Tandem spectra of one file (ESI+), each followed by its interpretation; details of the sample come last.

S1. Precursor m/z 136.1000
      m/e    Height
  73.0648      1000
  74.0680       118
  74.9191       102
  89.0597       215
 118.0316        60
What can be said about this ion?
No annotation. Eluted at 553 s.

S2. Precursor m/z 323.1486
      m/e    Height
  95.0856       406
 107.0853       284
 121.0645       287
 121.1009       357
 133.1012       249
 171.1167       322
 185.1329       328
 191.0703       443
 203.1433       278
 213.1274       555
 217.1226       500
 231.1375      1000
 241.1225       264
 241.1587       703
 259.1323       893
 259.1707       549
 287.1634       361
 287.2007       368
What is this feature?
Likely formula C17H22O6 ([M+H]+, ion C17H23O6+). (p = 0.84). Eluted at 555 s.
Possible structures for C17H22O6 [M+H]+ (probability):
- CC1CCC23C4C(=O)OC2(OC2OC(=O)C4C2(C)C3(C)C)C1O: 0.07
- CC(C=CC1(O)C(C)=C(CC(=O)O)C(=O)CC1(C)C)=CC(=O)O: 0.04
- CC1C2OC3=C(C(=O)OC3)C(=O)C1(C)C1CCCCC1(O)C2O: 0.04
- other: 0.85
Assigned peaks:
- m/z 259.1323 C16H19O3+ (loss of CH2O2 + H2O)
- m/z 241.1225 C16H17O2+ (loss of CH6O4)
- m/z 231.1375 C15H19O2+ (loss of C2H4O4)
- m/z 217.1226 C14H17O2+ (loss of C3H6O4)
- m/z 213.1274 C15H17O+ (loss of C2H6O5)
- m/z 203.1433 C14H19O+ (loss of C3H4O5)
- m/z 191.0703 C11H11O3+ (loss of C6H12O3)
- m/z 185.1329 C14H17+ (loss of C3H6O6)
- m/z 171.1167 C13H15+ (loss of C4H8O6)
- m/z 133.1012 C10H13+ (loss of C7H10O6)
- m/z 121.1009 C9H13+
- m/z 121.0645 C8H9O+
- m/z 107.0853 C8H11+
- m/z 95.0856 C7H11+

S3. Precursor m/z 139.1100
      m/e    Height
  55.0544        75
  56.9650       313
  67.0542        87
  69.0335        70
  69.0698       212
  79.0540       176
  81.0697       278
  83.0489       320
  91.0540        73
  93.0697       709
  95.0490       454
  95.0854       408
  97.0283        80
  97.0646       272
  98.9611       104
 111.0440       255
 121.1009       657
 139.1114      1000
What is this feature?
Low-mass fragments fit 121.1009 C9H13+, 97.0646 C6H9O+, 95.0854 C7H11+, 95.0490 C6H7O+, 93.0697 C7H9+, 83.0489 C5H7O+, 81.0697 C6H9+, 79.0540 C6H7+, 69.0698 C5H9+, 69.0335 C4H5O+, 67.0542 C5H7+, 55.0544 C4H7+. Eluted at 553 s.

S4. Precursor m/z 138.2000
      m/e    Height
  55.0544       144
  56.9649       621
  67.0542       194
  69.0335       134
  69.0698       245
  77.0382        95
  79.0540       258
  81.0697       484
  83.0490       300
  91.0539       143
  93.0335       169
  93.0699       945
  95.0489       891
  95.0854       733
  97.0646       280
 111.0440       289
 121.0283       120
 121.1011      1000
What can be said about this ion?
Unassigned. Eluted at 553 s.

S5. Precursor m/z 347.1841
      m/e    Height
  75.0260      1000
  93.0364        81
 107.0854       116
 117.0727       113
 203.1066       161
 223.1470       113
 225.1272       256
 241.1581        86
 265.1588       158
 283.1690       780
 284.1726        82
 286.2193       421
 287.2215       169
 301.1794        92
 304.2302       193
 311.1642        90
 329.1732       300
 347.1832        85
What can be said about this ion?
The ion is C20H27O5+. Much of the strong signal is not assigned to this ion. Eluted at 552 s.

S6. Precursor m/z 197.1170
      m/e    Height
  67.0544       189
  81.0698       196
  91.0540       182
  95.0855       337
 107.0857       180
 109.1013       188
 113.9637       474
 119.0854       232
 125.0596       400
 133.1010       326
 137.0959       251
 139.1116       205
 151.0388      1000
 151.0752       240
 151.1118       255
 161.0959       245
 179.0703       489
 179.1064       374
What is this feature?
The ion is C11H17O3+. (p = 1.00). Eluted at 558 s.
Assigned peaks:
- m/z 179.1064 C11H15O2+ (loss of H2O)
- m/z 161.0959 C11H13O+ (loss of 2 H2O)
- m/z 151.1118 C10H15O+ (loss of CH2O2)
- m/z 151.0752 C9H11O2+ (loss of C2H6O)
- m/z 139.1116 C9H15O+ (loss of C2H2O2)
- m/z 137.0959 C9H13O+ (loss of C2H4O2)
- m/z 133.1010 C10H13+ (loss of CH2O2 + H2O)
- m/z 125.0596 C7H9O2+ (loss of C4H8O)
- m/z 119.0854 C9H11+ (loss of C2H6O3)
- m/z 109.1013 C8H13+ (loss of C3H4O3)
- m/z 107.0857 C8H11+ (loss of C3H6O3)
- m/z 95.0855 C7H11+ (loss of C4H6O3)
- m/z 91.0540 C7H7+ (loss of C4H10O3)
- m/z 81.0698 C6H9+ (loss of C5H8O3)
- m/z 67.0544 C5H7+ (loss of C6H10O3)

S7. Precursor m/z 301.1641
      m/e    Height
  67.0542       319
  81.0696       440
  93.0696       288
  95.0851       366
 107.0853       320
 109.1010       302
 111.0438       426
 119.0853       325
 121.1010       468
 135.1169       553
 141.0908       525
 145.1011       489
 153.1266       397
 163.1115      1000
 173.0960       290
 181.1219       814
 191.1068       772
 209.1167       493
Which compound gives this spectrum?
Ion formula probably C15H25O6+. (p = 0.88). Eluted at 555 s.
Assigned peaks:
- m/z 209.1167 C12H17O3+ (loss of C3H8O3)
- m/z 191.1068 C12H15O2+ (loss of C3H10O4)
- m/z 181.1219 C11H17O2+ (loss of C4H8O4)
- m/z 173.0960 C12H13O+ (loss of C3H12O5)
- m/z 163.1115 C11H15O+ (loss of C4H10O5)
- m/z 153.1266 C10H17O+ (loss of C5H8O5)
- m/z 145.1011 C11H13+ (loss of C4H12O6)
- m/z 141.0908 C8H13O2+ (loss of C7H12O4)
- m/z 135.1169 C10H15+ (loss of C5H10O6)
- m/z 121.1010 C9H13+ (loss of C6H12O6)
- m/z 119.0853 C9H11+ (loss of C6H14O6)
- m/z 111.0438 C6H7O2+ (loss of C9H18O4)
- m/z 109.1010 C8H13+ (loss of C7H12O6)
- m/z 107.0853 C8H11+ (loss of C7H14O6)
- m/z 95.0851 C7H11+
- m/z 93.0696 C7H9+
- m/z 81.0696 C6H9+
- m/z 67.0542 C5H7+

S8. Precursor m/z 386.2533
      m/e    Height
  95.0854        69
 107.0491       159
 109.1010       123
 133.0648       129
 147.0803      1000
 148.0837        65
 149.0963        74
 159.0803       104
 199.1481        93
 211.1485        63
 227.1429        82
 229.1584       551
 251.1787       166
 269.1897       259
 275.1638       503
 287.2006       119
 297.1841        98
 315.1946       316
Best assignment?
Ion formula probably C20H36NO6+. This ion alone may not settle the call. (p = 0.89). Eluted at 558 s.
Assigned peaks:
- m/z 315.1946 C20H27O3+ (loss of H9NO3)
- m/z 297.1841 C20H25O2+ (loss of H11NO4)
- m/z 287.2006 C19H27O2+ (loss of CH9NO4)
- m/z 275.1638 C17H23O3+ (loss of C3H13NO3)
- m/z 269.1897 C19H25O+ (loss of CH11NO5)
- m/z 251.1787 C19H23+ (loss of CH13NO6)
- m/z 211.1485 C16H19+ (loss of C4H17NO6)
- m/z 199.1481 C15H19+ (loss of C5H17NO6)
- m/z 159.0803 C11H11O+
- m/z 149.0963 C10H13O+
- m/z 147.0803 C10H11O+
- m/z 133.0648 C9H9O+
- m/z 109.1010 C8H13+
- m/z 107.0491 C7H7O+
- m/z 95.0854 C7H11+

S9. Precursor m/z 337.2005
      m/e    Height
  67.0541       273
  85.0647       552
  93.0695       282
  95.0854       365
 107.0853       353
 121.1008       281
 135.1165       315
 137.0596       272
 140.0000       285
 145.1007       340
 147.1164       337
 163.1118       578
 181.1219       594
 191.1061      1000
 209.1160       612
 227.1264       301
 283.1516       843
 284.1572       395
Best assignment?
Likely formula C19H28O5 ([M+H]+, ion C19H29O5+). This scan alone may not settle the call. (p = 0.78). Eluted at 557 s.
Assigned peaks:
- m/z 209.1160 C12H17O3+ (loss of C7H12O2)
- m/z 191.1061 C12H15O2+ (loss of C7H14O3)
- m/z 181.1219 C11H17O2+ (loss of C8H12O3)
- m/z 163.1118 C11H15O+ (loss of C8H14O4)
- m/z 147.1164 C11H15+ (loss of C8H14O5)
- m/z 145.1007 C11H13+ (loss of C8H16O5)
- m/z 137.0596 C8H9O2+
- m/z 135.1165 C10H15+
- m/z 121.1008 C9H13+
- m/z 107.0853 C8H11+
- m/z 95.0854 C7H11+
- m/z 93.0695 C7H9+
- m/z 85.0647 C5H9O+
- m/z 67.0541 C5H7+

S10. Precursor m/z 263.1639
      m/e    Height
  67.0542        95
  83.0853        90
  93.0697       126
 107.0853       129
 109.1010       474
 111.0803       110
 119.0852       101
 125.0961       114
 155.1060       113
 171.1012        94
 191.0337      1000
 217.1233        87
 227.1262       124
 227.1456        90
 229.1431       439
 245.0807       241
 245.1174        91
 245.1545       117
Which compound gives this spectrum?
The ion is C16H23O3+. Eluted at 557 s.

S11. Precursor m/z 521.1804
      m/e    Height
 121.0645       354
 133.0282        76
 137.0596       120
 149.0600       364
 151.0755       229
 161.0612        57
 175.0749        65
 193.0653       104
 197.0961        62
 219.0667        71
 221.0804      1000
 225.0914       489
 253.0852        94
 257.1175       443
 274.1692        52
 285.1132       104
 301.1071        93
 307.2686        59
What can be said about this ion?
Low-mass fragments fit 151.0755 C9H11O2+, 121.0645 C8H9O+. Eluted at 557 s.

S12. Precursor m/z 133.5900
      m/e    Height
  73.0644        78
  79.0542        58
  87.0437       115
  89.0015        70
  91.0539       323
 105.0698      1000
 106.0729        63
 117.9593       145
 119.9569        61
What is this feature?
Not annotated. Eluted at 554 s.

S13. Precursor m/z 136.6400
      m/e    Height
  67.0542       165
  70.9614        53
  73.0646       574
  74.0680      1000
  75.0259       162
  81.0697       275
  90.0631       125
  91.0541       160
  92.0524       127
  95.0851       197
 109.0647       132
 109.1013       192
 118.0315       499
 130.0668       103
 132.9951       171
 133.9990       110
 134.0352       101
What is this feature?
No annotation. Eluted at 552 s.

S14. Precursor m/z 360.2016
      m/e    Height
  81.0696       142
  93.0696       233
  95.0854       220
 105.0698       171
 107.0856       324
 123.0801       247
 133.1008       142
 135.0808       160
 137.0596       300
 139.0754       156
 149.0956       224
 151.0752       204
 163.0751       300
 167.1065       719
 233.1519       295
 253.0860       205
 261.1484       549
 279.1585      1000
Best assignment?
Likely formula C17H26O7 ([M+NH4]+, ion C17H30NO7+). (p = 0.82). Eluted at 559 s.
Assigned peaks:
- m/z 279.1585 C16H23O4+ (loss of CH7NO3)
- m/z 261.1484 C16H21O3+ (loss of CH9NO4)
- m/z 167.1065 C10H15O2+ (loss of C7H15NO5)
- m/z 163.0751 C10H11O2+ (loss of C7H19NO5)
- m/z 151.0752 C9H11O2+
- m/z 149.0956 C10H13O+
- m/z 139.0754 C8H11O2+
- m/z 137.0596 C8H9O2+
- m/z 135.0808 C9H11O+
- m/z 133.1008 C10H13+
- m/z 123.0801 C8H11O+
- m/z 107.0856 C8H11+
- m/z 105.0698 C8H9+
- m/z 95.0854 C7H11+
- m/z 93.0696 C7H9+
- m/z 81.0696 C6H9+

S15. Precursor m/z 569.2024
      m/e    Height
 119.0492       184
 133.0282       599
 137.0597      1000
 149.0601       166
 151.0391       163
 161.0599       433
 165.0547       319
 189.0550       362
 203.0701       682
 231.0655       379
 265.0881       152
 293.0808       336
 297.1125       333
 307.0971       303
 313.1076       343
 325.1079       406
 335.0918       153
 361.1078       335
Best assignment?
Candidate ion formulas, none certain: C30H33O11+, score 0.40. Low-mass fragments fit 137.0597 C8H9O2+. Eluted at 549 s.

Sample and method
The study covers: Bacteria, Fungi
MS platform: Q Exactive Plus
Sample: extract: 50% methanol soak; method: reverse phase LC-MS/MS, Q Exactive Plus; material: wood shavings extract
Title: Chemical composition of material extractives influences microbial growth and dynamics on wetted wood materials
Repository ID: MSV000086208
